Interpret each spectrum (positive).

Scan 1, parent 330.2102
61.0113 78 C2H5S+
71.0863 18 C5H11+
75.0268 55 C3H7S+
77.0061 39 C2H5OS+
78.0377 100 C2H8NS+
79.0216 42 C2H7OS+
93.0374 19 C3H9OS+
95.0165 97 C2H7O2S+
117.0732 44 C6H13S+
121.0683 16 C5H13OS+
121.1013 14 C9H13+
131.0890 77 C7H15S+
139.1118 17 C9H15O+
140.1154 16
217.1436 40
218.1471 46
269.2673 49
313.2926 40
Call: Best ion formula, uncertain: C17H32NO3S+. (p = 0.64). RT = 18.8 min

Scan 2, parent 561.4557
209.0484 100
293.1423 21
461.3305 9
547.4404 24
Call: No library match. Candidate ion formulas, none certain: C32H65O5S+ (74% of fragment height). RT = 18.8 min

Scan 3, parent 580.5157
57.0708 23 C4H9+
71.0863 23 C5H11+
73.0656 4 C4H9O+
85.1019 18 C6H13+
89.0604 100
97.1016 5 C7H13+
133.0862 51
177.1125 16
283.1755 14 C12H27O7+
563.4890 12 C32H67O7+ (loss of NH3)
Call: Likely formula C32H66O7 ([M+NH4]+, ion C32H70NO7+). Likely class: Organooxygen compounds. (p = 0.81). RT = 18.8 min.
Ranked candidates for C32H66O7 [M+NH4]+: 10% CCCCCCCCCCOCCOCCOCCOCCOCCOCCOCCCCCCCCCC | 10% CCCCCCCCCCCCCCCCCCCCOCCOCCOCCOCCOCCOCCO (in silico) | 80% other

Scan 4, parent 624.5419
57.0708 21 C4H9+
71.0863 23 C5H11+
73.0656 6 C4H9O+
85.1019 17 C6H13+
87.0446 6 C4H7O2+
89.0604 100
97.1018 7 C7H13+
111.1173 4 C8H15+
117.0914 4 C6H13O2+
133.0862 52
177.1125 16
227.2008 8 C14H27O2+
255.2322 7 C16H31O2+
283.2634 9 C18H35O2+
327.2019 8 C14H31O8+
369.3738 4
607.5151 7 C34H71O8+ (loss of NH3)
Call: Best ion formula, uncertain: C34H74NO8+. Likely class: Organooxygen compounds. (p = 0.68). RT = 18.8 min.
Ranked candidates for C34H70O8 [M+NH4]+: 30% CCCCCCCCCCOCCOCCOCCOCCOCCOCCOCCOCCCCCCCCCC | 6% CC(C)CCCC(C)CCCC(C)CCCC(C)CCOCCOCCOCCOCCOCCOCCOCCO | 6% CCCCCCCCCCCCCCCCCCCCOCCOCCOCCOCCOCCOCCOCCO (in silico) | 58% other

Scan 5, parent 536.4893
57.0708 23 C4H9+
71.0863 24 C5H11+
73.0656 5 C4H9O+
85.1019 19 C6H13+
89.0604 100
97.1018 5 C7H13+
133.0862 51
177.1125 11
214.9863 6
215.9855 4
230.9812 4
239.1492 20 C10H23O6+
299.0621 15
519.4629 20 C30H63O6+ (loss of NH3)
Call: Likely formula C30H62O6 ([M+NH4]+, ion C30H66NO6+). (p = 0.76). RT = 18.8 min.
Ranked candidates for C30H62O6 [M+NH4]+: 25% CCCCCCCCCCOCCOCCOCCOCCOCCOCCCCCCCCCC | 10% CCCCCCCCCCCCCCCCCCCCOCCOCCOCCOCCOCCO (in silico) | 65% other

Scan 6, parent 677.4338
57.0708 36 C4H9+
121.0653 17 C8H9O+
147.0806 5 C10H11O+
149.0964 56 C10H13O+
177.1278 45 C12H17O+
205.1591 100 C14H21O+
249.0314 5 C12H10O4P+
305.0941 24 C16H18O4P+
361.1568 63 C20H26O4P+
417.2195 54 C24H34O4P+
473.2823 58 C28H42O4P+
621.3721 8 C38H54O5P+ (loss of C4H8)
Call: Likely formula C42H61O5P ([M+H]+, ion C42H62O5P+). (p = 0.81). RT = 18.8 min.
Ranked candidates for C42H61O5P [M+H]+: 18% Cc1cc(CCCOP2(=O)Oc3c(cc(C(C)(C)C)cc3C(C)(C)C)-c3cc(C(C)(C)C)cc(C(C)(C)C)c3O2)cc(C(C)(C)C)c1O | 82% other

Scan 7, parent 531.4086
57.0707 26 C4H9+
69.0707 4 C5H9+
71.0863 22 C5H11+
73.0292 19 C3H5O2+
77.0063 5 C2H5OS+
83.0862 5 C6H11+
85.1019 14 C6H13+
97.1018 9 C7H13+
105.0010 100 C3H5O2S+
111.1172 6 C8H15+
123.0115 5 C3H7O3S+
185.0301 5
209.0483 5 C7H13O5S+
211.0447 12
345.2097 7 C18H33O4S+
517.4465 5
Call: [M+H]+ of C30H58O5S; probably CCCCCCCCCCCCOC(=O)CCSCCC(=O)OCCCCCCC(O)CCCCC or a near isomer. Likely class: Carboxylic acids and derivatives. (p = 0.85). RT = 18.9 min.
Ranked candidates for C30H58O5S [M+H]+: 30% Didodecyl 3,3'-sulphinylbispropionate, CCCCCCCCCCCCOC(=O)CC[S+]([O-])CCC(=O)OCCCCCCCCCCCC | 5% CCCCCCCCCCCCOC(=O)CCSCCC(=O)OCCCCCCC(O)CCCCC | 4% CCCCCCCCCCCCOC(=O)CCSCC(O)C(=O)OCCCCCCCCCCCC | 3% CC(C)CCCCCCCCCOC(=O)CC[S+]([O-])CCC(=O)OCCCCCCCCCC(C)C (in silico) | 3% CCCCCCCCCCCCOC(=O)CCSCCC(=O)OCCCCCCCCCCCCO (in silico) | 55% other

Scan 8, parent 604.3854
87.0447 38 C4H7O2+
121.0652 16 C8H9O+
163.0756 15 C10H11O2+
177.1277 100 C12H17O+ from *Cc1cc(C)c(O)c(C(C)(C)C)c1
207.1020 62 C12H15O3+
219.1383 8 C14H19O2+ from *C(=O)CCc1cc(C)c(O)c(C(C)(C)C)c1
263.1646 70 C16H23O3+ from *CCOC(=O)CCc1cc(C)c(O)c(C(C)(C)C)c1
Call: Likely Cc1cc(CCC(=O)OCCOCCOCCOC(=O)CCc2cc(C)c(O)c(C(C)(C)C)c2)cc(C(C)(C)C)c1O (C34H50O8, [M+NH4]+). Likely class: Benzene and substituted derivatives. (p = 0.72). RT = 18.9 min.
Ranked candidates for C34H50O8 [M+NH4]+: 72% Cc1cc(CCC(=O)OCCOCCOCCOC(=O)CCc2cc(C)c(O)c(C(C)(C)C)c2)cc(C(C)(C)C)c1O | 28% other

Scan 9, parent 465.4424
57.0707 11 C4H9+
71.0863 7 C5H11+
72.0452 23 C3H6NO+
74.0972 57 C4H12N+
81.0706 6 C6H9+
83.0862 16 C6H11+
85.1017 8 C6H13+
95.0861 11 C7H11+
100.0763 100 C5H10NO+
109.1018 6 C8H13+
152.1435 6 C10H18N+
171.0143 8
196.2068 5 C13H26N+
229.0018 6
266.2847 73 C18H36N+
385.2934 9
433.2985 5
448.3713 7
Call: Best ion formula, uncertain: C29H57N2O2+. (p = 0.76). RT = 18.9 min

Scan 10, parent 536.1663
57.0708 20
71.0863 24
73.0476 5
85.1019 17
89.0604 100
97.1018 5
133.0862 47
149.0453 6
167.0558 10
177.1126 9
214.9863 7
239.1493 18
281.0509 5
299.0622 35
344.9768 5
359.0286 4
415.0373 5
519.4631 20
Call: Likely siloxane background ion. A better scan would help confirm this. (p = 0.93). RT = 18.9 min

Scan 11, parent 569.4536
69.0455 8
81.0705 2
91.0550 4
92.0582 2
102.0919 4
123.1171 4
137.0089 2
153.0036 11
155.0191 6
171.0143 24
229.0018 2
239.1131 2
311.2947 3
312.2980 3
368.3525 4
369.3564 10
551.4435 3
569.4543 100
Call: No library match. Formula: undetermined. Losses from the precursor: H2O to 551.4435. Small ions: 123.1171 C9H15+, 102.0919 C5H12NO+, 91.0550 C7H7+, 81.0705 C6H9+, 69.0455 C3H5N2+. Commonly read as 91.0550 (benzyl or tropylium), though other structures fit. RT = 18.9 min

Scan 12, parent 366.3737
55.0551 18 C4H7+
57.0707 40 C4H9+
69.0707 45 C5H9+
71.0863 30 C5H11+
81.0705 30 C6H9+
83.0862 56 C6H11+
85.1018 16 C6H13+
95.0861 32 C7H11+
97.1017 55 C7H13+
109.1017 26 C8H13+
111.1173 26 C8H15+
114.0918 17 C6H12NO+
121.1016 20 C9H13+
135.1171 24 C10H15+
149.1327 19 C11H17+
331.3363 28 C24H43+ (loss of H2O + NH3)
349.3469 39 C24H45O+ (loss of NH3)
366.3734 100 C24H48NO+ precursor
Call: Likely formula C24H47NO ([M+H]+, ion C24H48NO+). (p = 0.95). RT = 18.9 min

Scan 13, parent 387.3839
57.0708 36 C4H9+
71.0863 38 C5H11+
85.1018 29 C6H13+
89.0603 100
97.1017 4 C7H13+
105.0704 30
107.0708 81 C4H11O3+
Call: Tentatively 2-(2-icosoxyethoxy)ethanol, CCCCCCCCCCCCCCCCCCCCOCCOCCO or a related isomer (C24H50O3, [M+H]+). Likely class: Organooxygen compounds. (p = 0.63). RT = 18.9 min.
Ranked candidates for C24H50O3 [M+H]+: 63% 2-(2-icosoxyethoxy)ethanol, CCCCCCCCCCCCCCCCCCCCOCCOCCO | 37% other

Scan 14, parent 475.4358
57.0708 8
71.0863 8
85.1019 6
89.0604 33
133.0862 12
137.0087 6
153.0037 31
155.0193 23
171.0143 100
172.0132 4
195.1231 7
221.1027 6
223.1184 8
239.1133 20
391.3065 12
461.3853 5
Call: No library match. Formula: undetermined. Small ions: 133.0862 C6H13O3+, 89.0604 C4H9O2+, 85.1019 C6H13+, 71.0863 C5H11+, 57.0708 C4H9+. Commonly read as 89.0604 (polyethylene glycol unit), though other structures fit. RT = 18.9 min

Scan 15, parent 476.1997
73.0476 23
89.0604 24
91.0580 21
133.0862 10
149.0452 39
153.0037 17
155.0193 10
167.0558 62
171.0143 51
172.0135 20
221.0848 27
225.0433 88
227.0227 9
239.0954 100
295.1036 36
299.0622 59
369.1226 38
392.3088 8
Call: Likely siloxane background ion. (p = 0.95). RT = 18.9 min

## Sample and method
Mass spectrometer: Q Exactive
Run type: blank
Data set: Tiny Earth JGI strains Batch 1
